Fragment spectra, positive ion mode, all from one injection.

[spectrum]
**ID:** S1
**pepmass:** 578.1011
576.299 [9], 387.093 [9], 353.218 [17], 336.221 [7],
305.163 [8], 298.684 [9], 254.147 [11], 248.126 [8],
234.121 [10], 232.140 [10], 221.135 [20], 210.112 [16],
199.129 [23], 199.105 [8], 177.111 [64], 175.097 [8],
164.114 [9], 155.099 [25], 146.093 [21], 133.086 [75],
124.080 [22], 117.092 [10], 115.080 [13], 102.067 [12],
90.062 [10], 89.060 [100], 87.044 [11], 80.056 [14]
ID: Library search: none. No formula scored well. Fragments with one fitting formula: 89.060 C4H9O2+, 87.044 C4H7O2+. Possible markers: 89.060 (polyethylene glycol unit). Eluted at 247 s.

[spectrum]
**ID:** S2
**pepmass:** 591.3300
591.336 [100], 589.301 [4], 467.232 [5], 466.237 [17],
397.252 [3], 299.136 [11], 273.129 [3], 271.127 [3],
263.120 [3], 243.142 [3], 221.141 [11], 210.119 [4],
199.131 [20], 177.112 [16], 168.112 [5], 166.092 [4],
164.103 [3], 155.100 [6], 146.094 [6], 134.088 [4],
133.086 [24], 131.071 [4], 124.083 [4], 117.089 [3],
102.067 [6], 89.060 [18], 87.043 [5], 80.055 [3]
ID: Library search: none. No formula scored well. Fragments with one fitting formula: 131.071 C6H11O3+, 89.060 C4H9O2+, 87.043 C4H7O2+. Possible markers: 89.060 (polyethylene glycol unit). Eluted at 248 s.

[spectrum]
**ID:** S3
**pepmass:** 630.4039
630.408 [100] "precursor", 627.406 [9], 625.404 [7], 596.364 [11] "C28H54NO12+",
595.370 [22] "C29H55O12+", 397.237 [5], 265.174 [6], 254.152 [7] "C17H20NO+",
243.159 [7] "C13H23O4+", 232.134 [7] "C14H18NO2+", 229.145 [9], 221.133 [12] "C17H17+",
219.130 [7], 212.171 [7], 210.119 [11], 206.777 [6],
200.136 [29], 199.133 [91] "C11H19O3+", 198.075 [5] "C9H12NO4+", 190.124 [6],
188.098 [9], 177.112 [12], 155.104 [12], 146.094 [13],
133.086 [25], 117.091 [6] "C6H13O2+", 89.057 [6], 80.055 [5]
ID: Ion C29H60NO13+, likely [M+NH4]+ of C29H56O13; structure open. A better scan would help confirm this. Confidence 0.78. Eluted at 249 s.

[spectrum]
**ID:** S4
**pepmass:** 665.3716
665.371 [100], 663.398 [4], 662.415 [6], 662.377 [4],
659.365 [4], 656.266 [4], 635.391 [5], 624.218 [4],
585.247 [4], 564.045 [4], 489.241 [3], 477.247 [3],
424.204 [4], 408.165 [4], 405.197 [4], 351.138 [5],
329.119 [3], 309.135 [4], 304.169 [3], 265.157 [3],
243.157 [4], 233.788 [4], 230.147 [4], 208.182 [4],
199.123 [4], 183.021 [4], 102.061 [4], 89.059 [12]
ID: Ion formula C30H58NaO14+; adduct and structure open. This ion alone may not settle the call. Eluted at 249 s.

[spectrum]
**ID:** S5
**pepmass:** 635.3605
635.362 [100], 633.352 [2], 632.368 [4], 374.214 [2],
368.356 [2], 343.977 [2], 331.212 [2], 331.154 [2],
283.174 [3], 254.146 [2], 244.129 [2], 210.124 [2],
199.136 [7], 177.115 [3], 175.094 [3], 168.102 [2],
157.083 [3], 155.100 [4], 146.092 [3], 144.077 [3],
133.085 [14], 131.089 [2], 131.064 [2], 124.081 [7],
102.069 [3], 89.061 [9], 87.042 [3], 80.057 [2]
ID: Ion formula probably C29H56NaO13+. This ion alone may not settle the call. Eluted at 250 s.

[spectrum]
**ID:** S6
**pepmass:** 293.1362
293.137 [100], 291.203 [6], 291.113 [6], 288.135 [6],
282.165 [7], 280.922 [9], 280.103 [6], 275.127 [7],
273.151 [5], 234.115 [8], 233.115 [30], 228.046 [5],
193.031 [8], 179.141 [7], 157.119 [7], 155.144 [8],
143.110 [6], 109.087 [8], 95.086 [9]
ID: Ion formula probably C14H22NaO5+. A better scan would help confirm this. Eluted at 251 s.

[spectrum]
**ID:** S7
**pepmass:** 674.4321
674.434 [100] "precursor", 671.959 [5], 670.882 [5], 666.544 [6],
640.407 [4], 639.401 [7], 577.363 [6], 538.660 [6],
507.285 [5], 455.967 [5], 331.219 [8], 325.675 [5],
309.168 [4] "C17H25O5+", 270.842 [5], 265.164 [9] "C12H25O6+", 254.142 [10],
239.157 [5], 221.141 [5], 200.137 [11], 199.135 [71] "C14H17N+•",
177.115 [9], 169.094 [5], 166.091 [8], 155.154 [6],
144.079 [8], 133.084 [17], 126.099 [5], 89.060 [20] "C4H9O2+"
ID: Ion formula probably C31H64NO14+. A better scan would help confirm this. Confidence 0.77. Eluted at 252 s.

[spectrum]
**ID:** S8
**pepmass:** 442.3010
442.298 [7] "precursor", 439.229 [2], 439.181 [3], 427.220 [2],
425.273 [23] "C20H41O9+", 406.282 [2], 387.250 [3], 379.264 [3],
377.104 [3], 358.223 [3], 347.124 [2], 332.980 [2],
328.007 [2], 327.200 [3], 321.179 [3], 321.134 [2],
300.797 [2], 283.238 [3], 221.145 [3], 208.146 [5],
179.082 [2], 143.107 [100] "C8H15O2+", 134.088 [3], 133.088 [7],
123.116 [4] "C9H15+", 119.086 [2], 119.017 [3], 83.085 [2]
ID: Tentatively CCCCCC(=O)OCCOCCOCCOCCOCCOCCOCCO (C20H40O9, [M+NH4]+). Likely class: Fatty Acyls. Confidence 0.70. Eluted at 252 s.
Chance of each structure for C20H40O9 [M+NH4]+: CCCCCC(=O)OCCOCCOCCOCCOCCOCCOCCO (0.70); other (0.30)

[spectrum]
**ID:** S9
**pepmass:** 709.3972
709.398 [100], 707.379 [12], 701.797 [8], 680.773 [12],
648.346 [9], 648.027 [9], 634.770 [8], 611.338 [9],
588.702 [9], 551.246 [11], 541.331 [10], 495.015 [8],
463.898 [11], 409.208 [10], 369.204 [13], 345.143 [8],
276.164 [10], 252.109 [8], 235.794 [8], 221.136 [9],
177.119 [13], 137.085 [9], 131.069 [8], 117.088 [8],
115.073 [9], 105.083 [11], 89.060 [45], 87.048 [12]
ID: Ion formula probably C32H62NaO15+. This ion alone may not settle the call. Eluted at 252 s.

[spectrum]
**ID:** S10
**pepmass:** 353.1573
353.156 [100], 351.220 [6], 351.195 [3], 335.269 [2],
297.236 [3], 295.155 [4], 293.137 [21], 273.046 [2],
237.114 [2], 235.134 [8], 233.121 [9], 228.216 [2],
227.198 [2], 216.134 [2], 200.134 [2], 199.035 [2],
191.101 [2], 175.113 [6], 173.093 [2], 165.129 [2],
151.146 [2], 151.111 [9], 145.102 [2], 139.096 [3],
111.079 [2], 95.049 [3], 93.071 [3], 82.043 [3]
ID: Ion formula probably C16H26NaO7+. Eluted at 253 s.

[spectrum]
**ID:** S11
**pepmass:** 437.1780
437.177 [100] "precursor", 435.144 [3], 420.255 [3], 378.166 [10],
377.156 [31] "C18H26NaO7+", 377.042 [3], 375.176 [3] "C19H28NaO6+", 353.080 [3],
332.228 [3], 285.254 [3], 236.148 [4], 235.134 [23] "C14H19O3+",
224.821 [3], 221.126 [3], 211.137 [4], 178.976 [3],
177.114 [9], 175.113 [13], 160.086 [3], 147.120 [4],
146.070 [5], 142.078 [3], 133.101 [3], 133.067 [4],
131.091 [4], 121.066 [3], 118.984 [3], 89.058 [3]
ID: Ion formula probably C20H30NaO9+. Confidence 0.88. Eluted at 253 s.

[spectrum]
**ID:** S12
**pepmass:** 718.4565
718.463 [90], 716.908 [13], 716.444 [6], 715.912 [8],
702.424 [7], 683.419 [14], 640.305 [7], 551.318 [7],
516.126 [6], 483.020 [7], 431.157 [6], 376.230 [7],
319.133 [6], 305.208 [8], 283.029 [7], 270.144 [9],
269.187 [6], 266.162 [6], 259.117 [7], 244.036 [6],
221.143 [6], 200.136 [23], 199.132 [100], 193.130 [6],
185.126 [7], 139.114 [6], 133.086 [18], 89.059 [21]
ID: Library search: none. No formula scored well. Mass differences fit H2O + NH3 to 683.419. Fragments with one fitting formula: 89.059 C4H9O2+. Possible markers: 89.059 (polyethylene glycol unit). Eluted at 253 s.

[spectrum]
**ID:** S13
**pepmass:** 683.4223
681.324 [8], 680.884 [10], 680.393 [58], 679.395 [15],
675.907 [8], 613.340 [9] "C28H53O14+", 582.277 [7], 515.790 [8],
493.209 [8], 441.252 [8], 265.163 [8] "C12H25O6+", 250.810 [8],
241.139 [7], 221.154 [11] "C14H21O2+", 201.113 [9], 200.136 [21],
199.133 [100] "C11H19O3+", 197.073 [7], 168.104 [13], 166.088 [7],
137.061 [7], 133.085 [23], 115.078 [8], 109.105 [7],
102.065 [9], 89.062 [7], 87.045 [10] "C4H7O2+", 80.055 [25]
ID: Ion formula probably C33H63O14+. Confidence 0.58. Eluted at 254 s.

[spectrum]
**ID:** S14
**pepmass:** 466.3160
466.319 [15] "precursor", 450.719 [7], 433.281 [9], 431.299 [10],
430.298 [35], 413.285 [13], 412.284 [71] "C26H38NO3+", 412.243 [10],
401.216 [7], 401.094 [8], 349.153 [8], 337.248 [27],
333.216 [9], 329.889 [10], 295.246 [11], 293.229 [11],
235.157 [9], 221.142 [10], 213.164 [7] "C16H21+", 187.115 [8],
177.110 [13], 158.078 [9], 143.107 [100] "C8H15O2+", 133.089 [16],
118.972 [9], 115.074 [15] "C6H11O2+", 107.081 [10], 87.048 [10]
ID: [M+H]+ of C26H43NO6; a weak lead is glycocholic acid, CC(CCC(=O)NCC(=O)O)C1CCC2C3C(O)CC4CC(O)CCC4(C)C3CC(O)C12C or something close to it. Confidence 0.58. Eluted at 255 s.
Chance of each structure for C26H43NO6 [M+H]+: CC(CCC(=O)NCC(=O)O)C1CCC2C3(O)CCC4CC(O)CCC4(C)C3CC(O)C12C (0.05); glycohyocholic acid, CC(CCC(=O)NCC(=O)O)C1CCC2C3C(O)C(O)C4CC(O)CCC4(C)C3CCC12C (0.03); CC(CCC(=O)NCC(=O)O)C1CCC2C3CC(O)C4C(O)CCCC4(C)C3CC(O)C12C (0.03); glycocholic acid, CC(CCC(=O)NCC(=O)O)C1CCC2C3C(O)CC4CC(O)CCC4(C)C3CC(O)C12C (0.03); other (0.86)

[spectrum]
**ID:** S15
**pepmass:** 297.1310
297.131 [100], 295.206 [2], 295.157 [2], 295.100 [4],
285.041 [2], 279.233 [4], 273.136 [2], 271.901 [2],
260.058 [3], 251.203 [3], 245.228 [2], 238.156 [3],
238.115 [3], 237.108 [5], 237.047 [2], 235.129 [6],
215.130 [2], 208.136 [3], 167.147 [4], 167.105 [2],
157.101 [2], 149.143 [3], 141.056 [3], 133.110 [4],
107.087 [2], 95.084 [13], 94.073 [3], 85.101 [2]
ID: Ion formula C13H22NaO6+; adduct and structure open. A better scan would help confirm this. Eluted at 256 s.

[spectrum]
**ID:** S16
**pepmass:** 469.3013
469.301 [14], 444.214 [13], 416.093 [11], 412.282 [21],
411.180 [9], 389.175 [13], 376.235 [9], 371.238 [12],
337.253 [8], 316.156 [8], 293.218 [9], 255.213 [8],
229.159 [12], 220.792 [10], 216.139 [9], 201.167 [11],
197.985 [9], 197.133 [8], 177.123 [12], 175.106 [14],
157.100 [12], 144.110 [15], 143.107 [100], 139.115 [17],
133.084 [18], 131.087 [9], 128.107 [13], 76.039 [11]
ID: Ion formula C22H45O10+; adduct and structure open. A better scan would help confirm this. Some main peaks are unassigned, so the spectrum may be mixed. Eluted at 256 s.

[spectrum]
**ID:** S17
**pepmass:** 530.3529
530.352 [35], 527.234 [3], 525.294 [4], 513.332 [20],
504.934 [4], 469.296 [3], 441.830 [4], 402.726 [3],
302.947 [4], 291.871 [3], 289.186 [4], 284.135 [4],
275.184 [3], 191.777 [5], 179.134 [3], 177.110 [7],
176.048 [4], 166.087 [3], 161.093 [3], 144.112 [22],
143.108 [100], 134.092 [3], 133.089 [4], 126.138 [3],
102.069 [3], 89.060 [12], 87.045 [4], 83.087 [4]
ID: Ion formula C24H52NO11+; adduct and structure open. A better scan would help confirm this. Eluted at 257 s.

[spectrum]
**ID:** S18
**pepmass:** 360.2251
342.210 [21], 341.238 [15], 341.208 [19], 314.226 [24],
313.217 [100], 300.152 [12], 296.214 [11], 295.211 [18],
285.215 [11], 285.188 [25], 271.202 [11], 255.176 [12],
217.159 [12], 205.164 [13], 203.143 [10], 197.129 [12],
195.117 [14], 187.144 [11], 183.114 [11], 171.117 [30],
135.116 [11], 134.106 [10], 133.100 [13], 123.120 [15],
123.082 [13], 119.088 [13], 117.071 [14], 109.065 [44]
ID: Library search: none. No formula scored well. Fragments with one fitting formula: 135.116 C10H15+, 109.065 C7H9O+. Eluted at 257 s.

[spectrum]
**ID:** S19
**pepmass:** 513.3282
513.331 [18] "precursor", 510.278 [9], 405.103 [6], 399.190 [6],
275.184 [6] "C14H27O5+", 261.135 [8], 255.180 [7], 239.158 [6],
231.157 [8] "C12H23O4+", 218.894 [6], 217.148 [7], 199.121 [6],
198.096 [9], 195.138 [8] "C12H19O2+", 188.120 [8], 185.095 [7] "C13H13O+",
177.115 [17], 161.001 [6], 153.047 [7], 144.110 [12],
143.107 [100] "C8H15O2+", 133.086 [21], 124.082 [8], 102.066 [6],
93.070 [12] "C7H9+", 90.063 [6], 89.060 [34] "C4H9O2+", 80.054 [6]
ID: Ion formula probably C24H49O11+. A better scan would help confirm this. Confidence 0.80. Eluted at 258 s.

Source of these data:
Source: Homo sapiens
Instrument: maXis impact HD
Sample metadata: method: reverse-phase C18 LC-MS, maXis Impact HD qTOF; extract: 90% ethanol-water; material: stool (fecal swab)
Project: American Gut Phase 1 - Metabolomics
Tags: human, stool, fecal, metabolome
MassIVE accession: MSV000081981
